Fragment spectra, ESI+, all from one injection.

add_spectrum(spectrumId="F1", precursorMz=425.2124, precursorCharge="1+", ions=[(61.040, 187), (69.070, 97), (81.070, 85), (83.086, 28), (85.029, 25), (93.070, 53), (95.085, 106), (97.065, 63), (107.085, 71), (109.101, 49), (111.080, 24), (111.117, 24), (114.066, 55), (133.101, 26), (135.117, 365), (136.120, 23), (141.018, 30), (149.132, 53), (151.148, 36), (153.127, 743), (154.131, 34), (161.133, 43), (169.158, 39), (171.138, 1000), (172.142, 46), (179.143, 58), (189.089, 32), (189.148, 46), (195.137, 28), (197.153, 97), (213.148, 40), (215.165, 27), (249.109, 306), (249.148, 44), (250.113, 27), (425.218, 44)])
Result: Small ions: 171.138 C10H19O2+, 153.127 C10H17O+, 149.132 C11H17+, 135.117 C10H15+, 114.066 C4H8N3O+, 107.085 C8H11+, 97.065 C6H9O+, 95.085 C7H11+, 93.070 C7H9+, 81.070 C6H9+, 69.070 C5H9+. Candidate ion formulas, none certain: C17H33N2O10+, score 0.42. Retention time: 3.5 min.

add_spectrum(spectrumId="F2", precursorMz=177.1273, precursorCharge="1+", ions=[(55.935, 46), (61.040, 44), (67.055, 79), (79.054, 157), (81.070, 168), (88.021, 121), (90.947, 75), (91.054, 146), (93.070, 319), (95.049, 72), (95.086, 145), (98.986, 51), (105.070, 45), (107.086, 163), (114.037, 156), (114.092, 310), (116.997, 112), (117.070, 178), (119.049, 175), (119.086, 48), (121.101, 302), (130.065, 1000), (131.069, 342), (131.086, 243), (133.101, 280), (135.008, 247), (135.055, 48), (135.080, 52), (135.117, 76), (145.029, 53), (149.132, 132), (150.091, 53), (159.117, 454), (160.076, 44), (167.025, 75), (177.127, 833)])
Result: Ion formula C12H17O+; adduct and structure open. Retention time: 4.2 min.
Fragment ions: m/z 67.055 C5H7+; m/z 79.054 C6H7+ (C6H10O lost); m/z 81.070 C6H9+ (C6H8O lost); m/z 91.054 C7H7+ (C5H10O lost); m/z 93.070 C7H9+ (C5H8O lost); m/z 95.049 C6H7O+ (C6H10 lost); m/z 95.086 C7H11+ (C5H6O lost); m/z 105.070 C8H9+ (C4H8O lost); m/z 107.086 C8H11+ (C4H6O lost); m/z 117.070 C9H9+ (C3H8O lost); m/z 119.049 C8H7O+ (C4H10 lost); m/z 119.086 C9H11+ (C3H6O lost); m/z 121.101 C9H13+ (C3H4O lost); m/z 131.086 C10H11+ (C2H6O lost); m/z 133.101 C10H13+ (C2H4O lost); m/z 135.080 C9H11O+ (C3H6 lost); m/z 135.117 C10H15+ (C2H2O lost); m/z 149.132 C11H17+ (CO lost); m/z 159.117 C12H15+ (H2O lost); m/z 177.127 precursor

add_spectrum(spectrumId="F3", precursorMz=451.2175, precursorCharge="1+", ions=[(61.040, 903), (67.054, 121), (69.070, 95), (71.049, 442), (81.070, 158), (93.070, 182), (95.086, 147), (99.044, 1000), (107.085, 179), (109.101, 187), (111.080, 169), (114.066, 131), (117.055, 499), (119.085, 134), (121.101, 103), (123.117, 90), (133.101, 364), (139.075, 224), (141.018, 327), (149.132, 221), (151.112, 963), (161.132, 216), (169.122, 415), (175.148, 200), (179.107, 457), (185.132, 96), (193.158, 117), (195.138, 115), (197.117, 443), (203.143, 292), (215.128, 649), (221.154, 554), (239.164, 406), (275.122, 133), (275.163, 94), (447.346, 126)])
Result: Tentative composition C20H35O11+. Another ion of the same compound would help confirm this. Retention time: 3.3 min.
Fragment ions: m/z 67.054 C5H7+; m/z 69.070 C5H9+; m/z 71.049 C4H7O+; m/z 81.070 C6H9+; m/z 93.070 C7H9+; m/z 95.086 C7H11+; m/z 99.044 C5H7O2+; m/z 107.085 C8H11+; m/z 109.101 C8H13+; m/z 111.080 C7H11O+; m/z 117.055 C5H9O3+; m/z 119.085 C9H11+; m/z 121.101 C9H13+; m/z 123.117 C9H15+; m/z 133.101 C10H13+; m/z 139.075 C8H11O2+; m/z 141.018 C6H5O4+; m/z 149.132 C11H17+; m/z 151.112 C10H15O+; m/z 161.132 C12H17+; m/z 169.122 C10H17O2+; m/z 175.148 C13H19+; m/z 179.107 C11H15O2+; m/z 185.132 C14H17+; m/z 193.158 C13H21O+; m/z 195.138 C12H19O2+; m/z 197.117 C11H17O3+; m/z 203.143 C14H19O+; m/z 215.128 C11H19O4+; m/z 221.154 C14H21O2+; m/z 239.164 C14H23O3+

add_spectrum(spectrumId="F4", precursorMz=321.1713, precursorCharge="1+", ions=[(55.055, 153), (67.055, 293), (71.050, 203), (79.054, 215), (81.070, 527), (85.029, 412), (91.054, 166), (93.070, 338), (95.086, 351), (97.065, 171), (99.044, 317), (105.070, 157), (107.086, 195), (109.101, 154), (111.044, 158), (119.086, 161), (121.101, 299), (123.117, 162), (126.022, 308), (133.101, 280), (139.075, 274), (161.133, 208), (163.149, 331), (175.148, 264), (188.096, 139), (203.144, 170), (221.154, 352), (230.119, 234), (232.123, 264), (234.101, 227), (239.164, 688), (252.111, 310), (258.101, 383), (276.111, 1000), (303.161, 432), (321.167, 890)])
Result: Precursor loses H2O to 303.161. Small ions: 163.149 C12H19+, 161.133 C12H17+, 133.101 C10H13+, 123.117 C9H15+, 121.101 C9H13+, 119.086 C9H11+, 111.044 C6H7O2+, 109.101 C8H13+, 107.086 C8H11+, 105.070 C8H9+, 99.044 C5H7O2+, 97.065 C6H9O+, 95.086 C7H11+, 93.070 C7H9+, 91.054 C7H7+, 85.029 C4H5O2+, 81.070 C6H9+, 79.054 C6H7+, 71.050 C4H7O+, 67.055 C5H7+, 55.055 C4H7+. Retention time: 3.8 min.

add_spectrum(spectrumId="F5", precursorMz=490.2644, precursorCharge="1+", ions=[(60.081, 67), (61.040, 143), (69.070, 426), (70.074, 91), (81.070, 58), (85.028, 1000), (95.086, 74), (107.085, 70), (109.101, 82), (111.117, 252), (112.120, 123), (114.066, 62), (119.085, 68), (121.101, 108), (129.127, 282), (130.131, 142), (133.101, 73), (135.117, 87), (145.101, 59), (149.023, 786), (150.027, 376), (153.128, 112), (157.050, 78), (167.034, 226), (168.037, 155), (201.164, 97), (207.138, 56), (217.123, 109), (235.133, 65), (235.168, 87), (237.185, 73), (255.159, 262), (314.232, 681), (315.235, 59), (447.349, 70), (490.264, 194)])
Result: Tentative composition C23H40NO10+. Retention time: 3.8 min.
Fragment ions: m/z 60.081 C3H10N+; m/z 69.070 C5H9+; m/z 81.070 C6H9+; m/z 85.028 C4H5O2+; m/z 95.086 C7H11+; m/z 107.085 C8H11+; m/z 109.101 C8H13+; m/z 111.117 C8H15+; m/z 119.085 C9H11+; m/z 121.101 C9H13+; m/z 129.127 C8H17O+; m/z 133.101 C10H13+; m/z 135.117 C10H15+; m/z 145.101 C11H13+; m/z 149.023 C8H5O3+; m/z 153.128 C10H17O+; m/z 157.050 C7H9O4+; m/z 167.034 C8H7O4+; m/z 201.164 C15H21+; m/z 207.138 C13H19O2+; m/z 217.123 C14H17O2+; m/z 235.133 C14H19O3+; m/z 235.168 C15H23O2+; m/z 237.185 C15H25O2+; m/z 255.159 C14H23O4+; m/z 314.232 C17H32NO4+; m/z 490.264 precursor

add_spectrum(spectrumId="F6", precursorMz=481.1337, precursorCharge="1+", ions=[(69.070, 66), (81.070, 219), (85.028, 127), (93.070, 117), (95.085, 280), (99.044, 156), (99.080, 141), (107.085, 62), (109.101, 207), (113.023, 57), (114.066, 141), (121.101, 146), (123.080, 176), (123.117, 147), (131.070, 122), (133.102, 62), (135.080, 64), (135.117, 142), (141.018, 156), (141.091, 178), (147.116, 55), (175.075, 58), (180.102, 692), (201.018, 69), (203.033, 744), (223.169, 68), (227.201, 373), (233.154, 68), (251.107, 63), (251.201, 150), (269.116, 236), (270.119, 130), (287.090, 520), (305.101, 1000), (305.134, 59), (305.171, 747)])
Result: Precursor loses C6H8O6 to 305.101. Small ions: 147.116 C11H15+, 141.091 C8H13O2+, 135.117 C10H15+, 135.080 C9H11O+, 133.102 C10H13+, 131.070 C6H11O3+, 123.117 C9H15+, 123.080 C8H11O+, 121.101 C9H13+, 114.066 C4H8N3O+, 113.023 C5H5O3+, 109.101 C8H13+, 107.085 C8H11+, 99.080 C6H11O+, 99.044 C5H7O2+, 95.085 C7H11+, 93.070 C7H9+, 85.028 C4H5O2+, 81.070 C6H9+, 69.070 C5H9+. Retention time: 3.5 min.

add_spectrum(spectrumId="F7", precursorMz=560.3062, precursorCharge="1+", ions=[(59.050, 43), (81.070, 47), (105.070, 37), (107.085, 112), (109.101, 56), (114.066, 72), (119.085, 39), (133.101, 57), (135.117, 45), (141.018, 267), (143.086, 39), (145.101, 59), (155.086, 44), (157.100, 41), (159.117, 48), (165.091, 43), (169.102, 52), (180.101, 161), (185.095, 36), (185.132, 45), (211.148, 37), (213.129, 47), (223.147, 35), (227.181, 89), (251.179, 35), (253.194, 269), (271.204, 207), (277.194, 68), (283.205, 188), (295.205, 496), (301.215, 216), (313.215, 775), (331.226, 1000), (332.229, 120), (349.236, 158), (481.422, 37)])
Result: Likely formula C27H42O11 ([M+NH4]+, ion C27H46NO11+). Class: Steroids and steroid derivatives. Retention time: 3.6 min.
Fragment ions: m/z 59.050 C3H7O+; m/z 81.070 C6H9+; m/z 107.085 C8H11+; m/z 109.101 C8H13+; m/z 133.101 C10H13+; m/z 135.117 C10H15+; m/z 141.018 C6H5O4+; m/z 145.101 C11H13+; m/z 155.086 C12H11+; m/z 157.100 C12H13+; m/z 159.117 C12H15+; m/z 165.091 C10H13O2+; m/z 169.102 C13H13+; m/z 180.101 C10H14NO2+; m/z 185.132 C14H17+; m/z 253.194 C19H25+; m/z 277.194 C21H25+; m/z 283.205 C20H27O+; m/z 295.205 C21H27O+; m/z 301.215 C20H29O2+; m/z 331.226 C21H31O3+; m/z 349.236 C21H33O4+
Structure candidates for C27H42O11 [M+NH4]+, most likely first: CC12CCC(OC3OC(C(=O)O)C(O)C(O)C3O)CC1CCC1C2C(O)CC2(C)C1CCC2(O)C(=O)CO (12%); Cortolone-3-glucuronide, CC12CC(OC3OC(C(=O)O)C(O)C(O)C3O)CCC1CCC1C2C(=O)CC2(C)C1CCC2(O)C(O)CO (9%); not listed (79%)

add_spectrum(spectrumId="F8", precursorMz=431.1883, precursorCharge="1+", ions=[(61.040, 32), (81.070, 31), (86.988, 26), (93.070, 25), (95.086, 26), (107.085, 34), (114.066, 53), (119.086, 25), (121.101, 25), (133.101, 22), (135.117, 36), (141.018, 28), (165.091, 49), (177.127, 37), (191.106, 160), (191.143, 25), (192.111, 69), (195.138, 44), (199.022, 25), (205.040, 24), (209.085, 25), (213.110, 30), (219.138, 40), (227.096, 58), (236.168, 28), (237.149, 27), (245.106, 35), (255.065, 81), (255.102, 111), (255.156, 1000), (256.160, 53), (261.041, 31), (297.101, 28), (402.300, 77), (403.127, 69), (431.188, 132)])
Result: Tentative composition C18H32NaO10+. Retention time: 3.2 min.
Fragment ions: m/z 165.091 C10H13O2+; m/z 191.106 C12H15O2+; m/z 195.138 C12H19O2+; m/z 219.138 C14H19O2+; m/z 255.156 C12H24NaO4+; m/z 431.188 precursor

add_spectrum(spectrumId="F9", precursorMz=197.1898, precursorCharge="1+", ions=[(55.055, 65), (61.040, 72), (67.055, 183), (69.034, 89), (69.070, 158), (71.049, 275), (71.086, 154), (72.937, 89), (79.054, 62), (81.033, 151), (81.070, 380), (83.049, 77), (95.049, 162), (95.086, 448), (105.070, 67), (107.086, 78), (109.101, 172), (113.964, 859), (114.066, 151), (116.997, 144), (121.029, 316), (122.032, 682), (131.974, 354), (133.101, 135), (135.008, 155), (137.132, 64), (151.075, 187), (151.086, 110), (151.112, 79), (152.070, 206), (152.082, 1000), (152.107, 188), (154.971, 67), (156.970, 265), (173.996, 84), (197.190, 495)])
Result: Tentative composition C13H25O+. Possibly formed in the source. Much of the strong signal is not assigned to this ion. Retention time: 4.2 min.

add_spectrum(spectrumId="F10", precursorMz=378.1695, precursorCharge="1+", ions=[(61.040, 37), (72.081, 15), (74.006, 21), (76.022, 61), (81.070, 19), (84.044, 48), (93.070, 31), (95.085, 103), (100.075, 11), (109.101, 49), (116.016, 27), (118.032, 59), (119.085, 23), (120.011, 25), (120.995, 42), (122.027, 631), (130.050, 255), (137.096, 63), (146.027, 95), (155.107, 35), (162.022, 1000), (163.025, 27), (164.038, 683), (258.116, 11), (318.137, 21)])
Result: Small ions: 137.096 C9H13O+, 130.050 C5H8NO3+, 95.085 C7H11+. Candidate ion formulas, none certain: C15H28N3O6S+, score 0.15. Retention time: 4.1 min.

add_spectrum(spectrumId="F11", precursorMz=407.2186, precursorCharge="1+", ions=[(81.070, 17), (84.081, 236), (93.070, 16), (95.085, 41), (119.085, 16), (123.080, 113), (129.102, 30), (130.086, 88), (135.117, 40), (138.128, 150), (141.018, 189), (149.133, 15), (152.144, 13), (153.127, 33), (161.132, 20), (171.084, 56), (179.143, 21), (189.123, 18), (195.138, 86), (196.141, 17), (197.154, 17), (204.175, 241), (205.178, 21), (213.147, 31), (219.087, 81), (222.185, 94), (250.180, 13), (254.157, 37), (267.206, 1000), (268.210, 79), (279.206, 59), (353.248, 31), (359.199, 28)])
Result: Small ions: 138.128 C9H16N+, 130.086 C6H12NO2+, 123.080 C8H11O+, 84.081 C5H10N+. Retention time: 4.1 min.

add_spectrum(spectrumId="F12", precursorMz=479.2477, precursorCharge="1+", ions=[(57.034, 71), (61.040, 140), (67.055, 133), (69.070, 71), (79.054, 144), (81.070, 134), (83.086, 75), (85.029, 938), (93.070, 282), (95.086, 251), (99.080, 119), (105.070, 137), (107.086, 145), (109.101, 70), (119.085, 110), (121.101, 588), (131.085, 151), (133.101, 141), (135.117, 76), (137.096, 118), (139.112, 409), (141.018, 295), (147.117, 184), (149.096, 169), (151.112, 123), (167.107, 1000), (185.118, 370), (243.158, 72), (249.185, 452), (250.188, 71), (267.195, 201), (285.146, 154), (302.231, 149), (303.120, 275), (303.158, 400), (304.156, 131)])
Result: Likely formula C22H38O11 ([M+H]+, ion C22H39O11+). Retention time: 3.7 min.
Fragment ions: m/z 57.034 C3H5O+; m/z 67.055 C5H7+; m/z 69.070 C5H9+; m/z 79.054 C6H7+; m/z 81.070 C6H9+; m/z 83.086 C6H11+; m/z 85.029 C4H5O2+; m/z 93.070 C7H9+; m/z 95.086 C7H11+; m/z 99.080 C6H11O+; m/z 105.070 C8H9+; m/z 107.086 C8H11+; m/z 109.101 C8H13+; m/z 119.085 C9H11+; m/z 121.101 C9H13+; m/z 131.085 C10H11+; m/z 133.101 C10H13+; m/z 135.117 C10H15+; m/z 137.096 C9H13O+; m/z 139.112 C9H15O+; m/z 141.018 C6H5O4+; m/z 147.117 C11H15+; m/z 149.096 C10H13O+; m/z 151.112 C10H15O+; m/z 167.107 C10H15O2+; m/z 185.118 C10H17O3+; m/z 243.158 C13H23O4+; m/z 249.185 C16H25O2+; m/z 267.195 C16H27O3+

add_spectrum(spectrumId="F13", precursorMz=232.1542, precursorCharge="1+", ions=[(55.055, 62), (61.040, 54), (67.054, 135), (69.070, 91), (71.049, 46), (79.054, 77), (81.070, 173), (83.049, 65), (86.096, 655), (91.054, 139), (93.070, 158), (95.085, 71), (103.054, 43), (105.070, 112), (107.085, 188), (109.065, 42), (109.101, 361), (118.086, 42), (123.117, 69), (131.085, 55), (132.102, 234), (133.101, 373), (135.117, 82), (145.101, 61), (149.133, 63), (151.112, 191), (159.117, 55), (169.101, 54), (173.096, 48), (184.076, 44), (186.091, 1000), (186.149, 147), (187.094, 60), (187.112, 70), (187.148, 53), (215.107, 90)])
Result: Tentative composition C11H22NO4+. Retention time: 3.6 min.
Fragment ions: m/z 55.055 C4H7+; m/z 67.054 C5H7+; m/z 69.070 C5H9+; m/z 71.049 C4H7O+; m/z 79.054 C6H7+; m/z 81.070 C6H9+; m/z 83.049 C5H7O+; m/z 86.096 C5H12N+; m/z 91.054 C7H7+; m/z 93.070 C7H9+; m/z 95.085 C7H11+; m/z 103.054 C8H7+; m/z 105.070 C8H9+; m/z 107.085 C8H11+; m/z 109.065 C7H9O+; m/z 109.101 C8H13+; m/z 118.086 C5H12NO2+; m/z 123.117 C9H15+; m/z 131.085 C10H11+; m/z 132.102 C6H14NO2+; m/z 133.101 C10H13+ (CH9NO4 lost); m/z 135.117 C10H15+ (CH7NO4 lost); m/z 151.112 C10H15O+ (CH7NO3 lost); m/z 186.149 C10H20NO2+ (CH2O2 lost)

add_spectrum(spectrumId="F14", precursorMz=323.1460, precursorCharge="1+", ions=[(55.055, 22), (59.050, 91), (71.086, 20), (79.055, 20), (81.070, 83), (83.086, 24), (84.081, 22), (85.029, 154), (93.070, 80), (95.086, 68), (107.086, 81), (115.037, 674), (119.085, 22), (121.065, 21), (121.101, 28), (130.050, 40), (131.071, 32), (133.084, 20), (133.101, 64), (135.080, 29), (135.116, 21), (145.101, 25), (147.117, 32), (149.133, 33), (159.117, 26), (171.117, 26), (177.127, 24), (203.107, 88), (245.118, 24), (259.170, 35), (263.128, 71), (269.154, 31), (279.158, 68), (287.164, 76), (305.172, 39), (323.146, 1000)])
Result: Tentative composition C15H24NaO6+. Retention time: 4.2 min.
Fragment ions: m/z 59.050 C3H7O+; m/z 81.070 C6H9+; m/z 85.029 C4H5O2+; m/z 93.070 C7H9+; m/z 95.086 C7H11+; m/z 107.086 C8H11+; m/z 115.037 C3H8NaO3+; m/z 121.101 C9H13+; m/z 131.071 C6H11O3+; m/z 133.101 C10H13+; m/z 135.080 C9H11O+; m/z 147.117 C11H15+; m/z 149.133 C11H17+; m/z 203.107 C13H15O2+; m/z 263.128 C15H19O4+ (H5NaO2 lost); m/z 279.158 C14H24NaO4+ (CO2 lost); m/z 323.146 precursor

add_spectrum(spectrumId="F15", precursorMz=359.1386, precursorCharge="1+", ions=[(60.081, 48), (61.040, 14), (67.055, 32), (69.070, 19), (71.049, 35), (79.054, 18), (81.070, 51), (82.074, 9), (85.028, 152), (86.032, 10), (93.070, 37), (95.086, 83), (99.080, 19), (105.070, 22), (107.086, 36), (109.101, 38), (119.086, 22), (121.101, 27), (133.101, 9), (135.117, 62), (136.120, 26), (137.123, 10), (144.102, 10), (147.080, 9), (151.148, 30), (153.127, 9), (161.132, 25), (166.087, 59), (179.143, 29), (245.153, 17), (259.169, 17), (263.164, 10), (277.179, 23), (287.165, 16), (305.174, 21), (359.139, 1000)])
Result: Candidate ion formulas, none certain: C22H19N2O3+, score 0.66. Top candidate: [M+H]+ of C22H18N2O3. Assuming C22H19N2O3+: fragments: 166.087 C9H12NO2+, 147.080 C10H11O+, 133.101 C10H13+, 119.086 C9H11+, 107.086 C8H11+, 105.070 C8H9+, 99.080 C6H11O+, 95.086 C7H11+, 93.070 C7H9+, 85.028 C4H5O2+, 81.070 C6H9+, 79.054 C6H7+, 71.049 C4H7O+, 69.070 C5H9+, 67.055 C5H7+. Retention time: 4.0 min.

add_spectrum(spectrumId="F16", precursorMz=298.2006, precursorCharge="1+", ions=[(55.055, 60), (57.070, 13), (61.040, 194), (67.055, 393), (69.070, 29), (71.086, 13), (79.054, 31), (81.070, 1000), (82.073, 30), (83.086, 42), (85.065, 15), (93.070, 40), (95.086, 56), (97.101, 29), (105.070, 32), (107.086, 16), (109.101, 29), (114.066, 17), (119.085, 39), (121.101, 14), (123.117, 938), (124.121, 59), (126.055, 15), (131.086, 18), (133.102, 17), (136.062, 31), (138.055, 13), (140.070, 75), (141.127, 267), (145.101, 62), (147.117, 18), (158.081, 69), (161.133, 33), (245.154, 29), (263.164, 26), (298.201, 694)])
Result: Candidate ion formulas, none certain: C16H28NO4+, score 0.79. Assuming C16H28NO4+: fragment formulas: 158.081 C7H12NO3+, 145.101 C11H13+, 141.127 C9H17O+, 140.070 C7H10NO2+, 123.117 C9H15+, 95.086 C7H11+, 83.086 C6H11+, 81.070 C6H9+, 67.055 C5H7+, 55.055 C4H7+. Retention time: 4.4 min.

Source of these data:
Organism: Homo sapiens
Instrument: Q Exactive
Study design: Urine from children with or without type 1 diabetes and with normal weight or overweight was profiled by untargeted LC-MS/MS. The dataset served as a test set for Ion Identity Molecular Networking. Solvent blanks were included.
Clinical group: type 1 diabetes, overweight
Material: urine
Method: C18 RP-UHPLC, positive mode, Q Exactive
Title: IIN - Seed Urine Data
MassIVE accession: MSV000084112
